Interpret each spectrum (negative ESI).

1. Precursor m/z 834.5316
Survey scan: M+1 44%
{"ms2": [[283.265, 100, "C18H35O2-"], [152.995, 46], [78.958, 27], [419.257, 17, "C21H40O6P-"], [437.268, 9, "C21H42O7P-"], [303.233, 8, "C20H31O2-"], [327.235, 6, "C22H31O2-"], [60.944, 5], [96.969, 5], [747.499, 4, "C43H72O8P-"], [710.943, 4], [710.793, 3], [281.243, 3], [279.234, 2], [149.965, 2], [118.954, 2], [284.268, 2], [374.759, 2], [103.852, 2], [344.780, 2]]}
Result: Ion C46H77NO10P-, likely [M-H]- of C46H78NO10P; structure open. Likely class: Glycerophospholipids. This scan alone may not settle the call. Estimated probability 0.93. Eluted at 10.8 min.

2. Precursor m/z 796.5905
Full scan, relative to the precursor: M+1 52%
{"ms2": [[305.249, 100, "C20H33O2-"], [283.265, 55, "C18H35O2-"], [279.234, 36, "C18H31O2-"], [281.250, 24, "C18H33O2-"], [309.279, 20], [78.958, 19], [307.264, 16, "C20H35O2-"], [255.233, 15], [168.043, 11, "C8H8O4-•"], [333.280, 10], [349.277, 9, "C22H37O3-"], [224.069, 6], [60.936, 5], [309.246, 4, "C19H33O3-"], [269.249, 4], [61.987, 3], [781.259, 3], [140.024, 3], [533.717, 3], [222.162, 3], [750.719, 3], [251.900, 2]]}
Result: Ion C45H83NO8P-, likely [M-H]- of C45H84NO8P; structure open. Likely class: Glycerophospholipids. This scan alone may not settle the call. Estimated probability 0.87. Eluted at 10.9 min.

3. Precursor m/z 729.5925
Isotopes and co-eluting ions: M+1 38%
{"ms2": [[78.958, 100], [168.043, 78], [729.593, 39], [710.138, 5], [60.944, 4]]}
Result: Ion formula probably C41H82N2O6P-. Eluted at 11.0 min.

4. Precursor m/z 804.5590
{"ms2": [[281.249, 100, "C18H33O2-"], [255.234, 62, "C16H31O2-"], [297.280, 45, "C19H37O2-"], [327.234, 33, "C22H31O2-"], [283.244, 15, "C21H31-"], [78.958, 13], [701.521, 9], [60.938, 9], [140.010, 7], [494.322, 5], [59.013, 5]]}
Result: Ion formula probably C46H79NO8P-. The spectrum may be mixed. Eluted at 11.0 min.

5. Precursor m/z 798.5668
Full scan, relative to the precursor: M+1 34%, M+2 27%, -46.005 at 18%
{"ms2": [[349.275, 100, "C22H37O3-"], [269.249, 40, "C17H33O2-"], [78.958, 6], [306.253, 6], [60.937, 5], [140.011, 5], [196.037, 4], [702.370, 4], [60.941, 4], [283.265, 3], [305.249, 3], [500.979, 3], [284.268, 2]]}
Result: Ion formula probably C44H81NO9P-. Estimated probability 0.64. Eluted at 11.0 min.

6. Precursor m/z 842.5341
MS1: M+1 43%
{"ms2": [[327.234, 100, "C22H31O2-"], [78.958, 61], [283.241, 51], [464.314, 25], [301.708, 23], [279.234, 20, "C18H31O2-"], [196.039, 20], [60.936, 16], [702.334, 16], [774.548, 16], [140.011, 14], [229.195, 14], [152.996, 14], [168.043, 13], [267.268, 12], [259.954, 10], [393.426, 10], [827.333, 9], [252.807, 9], [301.096, 9]]}
Result: A weak lead: PE O-40:7, C45H78NO7P, [M-H+HCOONa]-. This ion alone may not settle the call. Estimated probability 0.53. Eluted at 11.0 min.

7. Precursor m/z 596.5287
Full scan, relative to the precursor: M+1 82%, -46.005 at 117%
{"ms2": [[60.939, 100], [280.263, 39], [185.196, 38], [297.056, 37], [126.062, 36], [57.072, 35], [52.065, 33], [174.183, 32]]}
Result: Ion formula probably C36H70NO5-. This ion alone may not settle the call. Much of the strong signal is not assigned to this ion. Eluted at 11.0 min.

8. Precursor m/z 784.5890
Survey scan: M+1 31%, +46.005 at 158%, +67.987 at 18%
{"ms2": [[281.249, 100, "C18H33O2-"], [295.265, 60, "C19H35O2-"], [307.264, 43, "C20H35O2-"], [279.234, 27, "C18H31O2-"], [269.249, 26, "C17H33O2-"], [255.234, 16, "C16H31O2-"], [349.274, 14], [267.233, 13, "C17H31O2-"], [297.278, 12], [78.958, 12], [283.265, 10, "C18H35O2-"], [168.042, 10], [309.281, 8, "C20H37O2-"], [60.938, 6], [224.069, 5], [702.635, 3], [241.219, 3], [152.994, 3], [69.934, 3], [234.066, 2], [205.866, 2], [86.119, 2]]}
Result: Ion C44H83NO8P-, likely [M-H]- of C44H84NO8P; structure open. Likely class: Glycerophospholipids. Estimated probability 0.79. Eluted at 11.0 min.

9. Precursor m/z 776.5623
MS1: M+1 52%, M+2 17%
{"ms2": [[327.233, 100], [283.244, 61, "C21H31-"], [466.332, 49, "C23H49NO6P-"], [78.958, 30], [140.011, 22], [59.013, 18], [448.314, 13, "C27H45O3P-•"], [60.938, 11], [701.554, 11], [229.198, 9], [331.265, 7, "C22H35O2-"], [60.940, 7], [294.103, 7], [726.896, 7], [633.457, 6], [435.065, 6], [238.009, 6]]}
Result: A weak lead: PE O-40:6, C45H80NO7P, [M-H]-. Estimated probability 0.61. Eluted at 11.1 min.

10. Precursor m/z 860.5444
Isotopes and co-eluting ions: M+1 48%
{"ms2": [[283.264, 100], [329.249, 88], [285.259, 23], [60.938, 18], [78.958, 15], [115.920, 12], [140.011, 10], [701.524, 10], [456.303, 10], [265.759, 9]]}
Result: Ion formula C46H80NNaO10P-; adduct and structure open. This ion alone may not settle the call. Eluted at 11.1 min.

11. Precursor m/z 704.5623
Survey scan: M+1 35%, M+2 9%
{"ms2": [[255.233, 100, "C16H31O2-"], [269.249, 11, "C17H33O2-"], [241.218, 4, "C15H29O2-"], [78.958, 4], [466.335, 4]]}
Result: Ion C39H79NO7P-, likely [M-H]- of C39H80NO7P; structure open. Likely class: Glycerophospholipids. Estimated probability 0.96. Eluted at 11.1 min.

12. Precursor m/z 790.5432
{"ms2": [[281.249, 100, "C18H33O2-"], [255.233, 76, "C16H31O2-"], [283.269, 24], [730.581, 19], [327.233, 16], [78.958, 15], [466.332, 6, "C23H49NO6P-"], [168.043, 6, "C4H11NO4P-"], [60.938, 5], [701.892, 5], [140.011, 4], [480.307, 4]]}
Result: Ion C45H77NO8P-, likely [M-H]- of C45H78NO8P; structure open. Likely class: Glycerophospholipids. Estimated probability 0.92. The spectrum may be mixed. Eluted at 11.2 min.
Ranked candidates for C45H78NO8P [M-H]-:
PE-NMe2(22:6(4Z,7Z,10Z,13Z,16Z,19Z)/16:0), CCC=CCC=CCC=CCC=CCC=CCC=CCCC(=O)OCC(COP(=O)(O)OCCN(C)C)OC(=O)CCCCCCCCCCCCCCC: 0.14
PE-NMe2(16:0/22:6(4Z,7Z,10Z,13Z,16Z,19Z)), CCC=CCC=CCC=CCC=CCC=CCC=CCCC(=O)OC(COC(=O)CCCCCCCCCCCCCCC)COP(=O)(O)OCCN(C)C: 0.13
PE-NMe2(20:5(5Z,8Z,11Z,14Z,17Z)/18:1(9Z)), CCC=CCC=CCC=CCC=CCC=CCCCC(=O)OCC(COP(=O)(O)OCCN(C)C)OC(=O)CCCCCCCC=CCCCCCCCC: 0.09
PE-NMe2(18:1(9Z)/20:5(5Z,8Z,11Z,14Z,17Z)), CCC=CCC=CCC=CCC=CCC=CCCCC(=O)OC(COC(=O)CCCCCCCC=CCCCCCCCC)COP(=O)(O)OCCN(C)C: 0.07
something else: 0.57

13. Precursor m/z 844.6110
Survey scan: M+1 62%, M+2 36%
{"ms2": [[307.265, 100, "C20H35O2-"], [279.233, 92, "C18H31O2-"], [281.249, 70, "C18H33O2-"], [283.266, 61, "C18H35O2-"], [295.264, 60, "C19H35O2-"], [329.251, 48, "C22H33O2-"], [269.249, 39, "C17H33O2-"], [297.281, 36, "C19H37O2-"], [78.958, 32], [60.940, 27], [702.282, 19], [168.043, 19, "C4H11NO4P-"], [327.235, 18, "C22H31O2-"], [293.248, 16], [285.260, 15, "C21H33-"], [632.908, 12], [288.202, 12], [64.921, 11]]}
Result: Ion formula probably C46H87NO10P-. Estimated probability 0.57. Eluted at 11.2 min.

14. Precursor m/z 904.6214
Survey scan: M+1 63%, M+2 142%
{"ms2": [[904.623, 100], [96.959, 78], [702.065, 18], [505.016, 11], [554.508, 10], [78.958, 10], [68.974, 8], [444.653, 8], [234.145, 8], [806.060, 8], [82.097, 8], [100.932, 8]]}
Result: Ion formula probably C48H90NO12S-. Eluted at 11.2 min.

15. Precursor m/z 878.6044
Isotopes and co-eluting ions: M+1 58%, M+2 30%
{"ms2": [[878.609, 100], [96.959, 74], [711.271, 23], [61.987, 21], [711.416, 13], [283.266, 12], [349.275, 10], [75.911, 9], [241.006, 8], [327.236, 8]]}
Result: Ion formula probably C46H88NO12S-. Eluted at 11.2 min.

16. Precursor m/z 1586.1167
{"ms2": [[329.249, 100, "C22H33O2-"], [283.265, 98, "C18H35O2-"], [711.422, 26], [285.256, 22, "C16H33N2O2-"], [349.273, 21, "C17H37N2O5-"], [792.562, 17], [480.311, 17, "C23H47NO7P-"], [740.295, 11], [485.072, 8], [177.645, 8], [131.798, 8], [188.199, 7], [169.334, 7], [282.271, 7], [137.364, 7]]}
Result: Lipid PE 40:5 (C45H80NO8P, [2M-H]-); chains and positions are not fixed. This ion alone may not settle the call. Estimated probability 0.91. Eluted at 11.2 min.

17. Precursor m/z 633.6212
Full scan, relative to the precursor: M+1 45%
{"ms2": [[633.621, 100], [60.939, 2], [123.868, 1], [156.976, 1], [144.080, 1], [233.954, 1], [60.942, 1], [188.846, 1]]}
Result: Likely inorganic or metal-containing ion. Estimated probability 0.65. Eluted at 11.2 min.

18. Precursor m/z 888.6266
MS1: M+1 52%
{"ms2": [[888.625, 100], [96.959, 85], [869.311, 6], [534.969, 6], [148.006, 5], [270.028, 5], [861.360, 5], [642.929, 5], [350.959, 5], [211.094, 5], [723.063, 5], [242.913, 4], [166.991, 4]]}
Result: Ion formula probably C48H90NO11S-. This scan alone may not settle the call. Eluted at 11.2 min.

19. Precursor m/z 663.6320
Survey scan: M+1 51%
{"ms2": [[663.631, 100, "precursor"], [645.620, 26, "C43H81O3-"], [601.632, 9, "C42H81O-"], [60.936, 7], [347.986, 3], [114.027, 3], [276.895, 3], [499.496, 3], [212.248, 3], [97.024, 2]]}
Result: Ion C43H83O4-, likely [M-H]- of C43H84O4; structure open. Likely class: Fatty Acyls. This scan alone may not settle the call. Estimated probability 0.74. Eluted at 11.3 min.
Ranked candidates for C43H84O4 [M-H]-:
tritetracontanedioic acid, O=C(O)CCCCCCCCCCCCCCCCCCCCCCCCCCCCCCCCCCCCCCCCCC(=O)O: 0.08
2,2-bis(15-methylhexadecyl)nonanedioic acid, CC(C)CCCCCCCCCCCCCCC(CCCCCCCCCCCCCCC(C)C)(CCCCCCC(=O)O)C(=O)O: 0.07
2,2-bis(16-methylheptadecyl)heptanedioic acid, CC(C)CCCCCCCCCCCCCCCC(CCCCCCCCCCCCCCCC(C)C)(CCCCC(=O)O)C(=O)O: 0.03
something else: 0.82

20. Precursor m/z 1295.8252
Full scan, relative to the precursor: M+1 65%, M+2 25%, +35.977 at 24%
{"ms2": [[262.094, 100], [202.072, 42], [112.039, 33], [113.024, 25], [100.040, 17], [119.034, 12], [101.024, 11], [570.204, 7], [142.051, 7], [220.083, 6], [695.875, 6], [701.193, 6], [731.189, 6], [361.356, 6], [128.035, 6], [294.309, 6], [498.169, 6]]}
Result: Ion formula probably C65H119N2O23-. This ion alone may not settle the call. Eluted at 11.3 min.

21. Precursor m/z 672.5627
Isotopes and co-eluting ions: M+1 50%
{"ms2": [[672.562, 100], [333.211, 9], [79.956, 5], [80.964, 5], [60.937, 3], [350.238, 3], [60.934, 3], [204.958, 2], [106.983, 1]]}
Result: Likely inorganic or metal-containing ion. Estimated probability 0.80. Eluted at 11.3 min.

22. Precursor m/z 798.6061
{"ms2": [[281.249, 100, "C18H33O2-"], [335.260, 71, "C21H35O3-"], [309.280, 56, "C20H37O2-"], [283.264, 28, "C18H35O2-"], [78.958, 8], [168.042, 6], [60.942, 6], [253.216, 5], [704.206, 5], [255.234, 4, "C16H31O2-"], [335.306, 3], [269.250, 3], [140.011, 3], [196.038, 3], [309.240, 3], [349.273, 2], [508.010, 2], [307.268, 2], [426.912, 2], [322.870, 2]]}
Result: Ion C45H85NO8P-, likely [M-H]- of C45H86NO8P; structure open. Likely class: Glycerophospholipids. Estimated probability 0.93. The spectrum may be mixed. Eluted at 11.3 min.
Ranked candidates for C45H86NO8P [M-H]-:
CCCCCCC=CCCCCCCCCCCCC(=O)OC(COC(=O)CCCCCCCCCC=CCCCCCC)COP(=O)(O)OCCN(C)C: 0.07
Pe-nme2(20:1(11Z)/18:1(11Z)), CCCCCCC=CCCCCCCCCCC(=O)OC(COC(=O)CCCCCCCCCC=CCCCCCCCC)COP(=O)(O)OCCN(C)C: 0.05
something else: 0.88

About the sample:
Source: Danio rerio
MS platform: Thermo Q Exactive HF-X Orbitrap
Preparation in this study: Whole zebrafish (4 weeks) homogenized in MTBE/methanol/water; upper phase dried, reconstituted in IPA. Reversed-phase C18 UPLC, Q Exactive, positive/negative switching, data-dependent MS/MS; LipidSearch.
Sample metadata: method: reversed phase C18, positive/negative switching, lipidomics; genotype: wild type; material: muscle; time: 4 weeks; chromatography: Reversed phase; ACQUITY UPLC BEH C18 (100 x 2.1mm,1.7um)
Title: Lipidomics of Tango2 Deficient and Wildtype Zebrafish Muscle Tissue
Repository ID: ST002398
